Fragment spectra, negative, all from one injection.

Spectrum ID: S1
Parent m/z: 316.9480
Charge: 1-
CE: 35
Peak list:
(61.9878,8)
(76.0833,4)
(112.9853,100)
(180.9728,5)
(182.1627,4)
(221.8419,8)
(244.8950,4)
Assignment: Reads as inorganic or metal-containing ion. RT = 7.2 min

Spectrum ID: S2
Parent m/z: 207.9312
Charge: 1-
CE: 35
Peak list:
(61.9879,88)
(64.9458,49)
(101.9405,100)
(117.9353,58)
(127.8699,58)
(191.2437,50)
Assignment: Reads as inorganic or metal-containing ion. RT = 7.2 min

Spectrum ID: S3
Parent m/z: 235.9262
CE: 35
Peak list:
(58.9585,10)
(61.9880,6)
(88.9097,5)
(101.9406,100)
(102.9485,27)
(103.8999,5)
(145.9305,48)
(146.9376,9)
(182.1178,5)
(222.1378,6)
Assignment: Reads as inorganic or metal-containing ion. RT = 7.2 min

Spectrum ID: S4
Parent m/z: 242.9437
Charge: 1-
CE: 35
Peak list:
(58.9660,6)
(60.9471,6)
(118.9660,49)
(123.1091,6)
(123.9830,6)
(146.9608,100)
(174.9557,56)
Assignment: Reads as inorganic or metal-containing ion. RT = 7.2 min

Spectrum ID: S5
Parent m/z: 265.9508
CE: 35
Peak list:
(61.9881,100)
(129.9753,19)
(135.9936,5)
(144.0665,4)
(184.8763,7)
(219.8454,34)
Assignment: Reads as salt cluster ion (C3H3NO9Na3-). RT = 7.2 min

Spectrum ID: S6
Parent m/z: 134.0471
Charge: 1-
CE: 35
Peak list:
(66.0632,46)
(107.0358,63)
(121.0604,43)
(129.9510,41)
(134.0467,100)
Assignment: Best ion formula, uncertain: C5H4N5-. RT = 7.2 min

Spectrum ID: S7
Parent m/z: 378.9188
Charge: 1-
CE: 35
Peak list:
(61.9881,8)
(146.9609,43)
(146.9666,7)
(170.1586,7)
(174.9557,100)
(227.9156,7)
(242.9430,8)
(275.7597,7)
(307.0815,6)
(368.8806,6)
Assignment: Reads as inorganic or metal-containing ion. This scan alone may not settle the call. RT = 7.2 min

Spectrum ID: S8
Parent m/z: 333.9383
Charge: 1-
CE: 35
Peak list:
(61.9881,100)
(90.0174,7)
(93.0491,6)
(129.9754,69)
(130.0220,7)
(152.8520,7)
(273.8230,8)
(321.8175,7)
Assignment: Reads as salt cluster ion (C4NO7F6Na2-). This scan alone may not settle the call. RT = 7.2 min

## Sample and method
Species: Vibrio cholerae
Acquired on: Thermo Fusion Orbitrap
This injection: strain: N16961 background; method: rp neg; material: bacterial cells; sample source: Bacterial origin; factor: mutanat
Dataset: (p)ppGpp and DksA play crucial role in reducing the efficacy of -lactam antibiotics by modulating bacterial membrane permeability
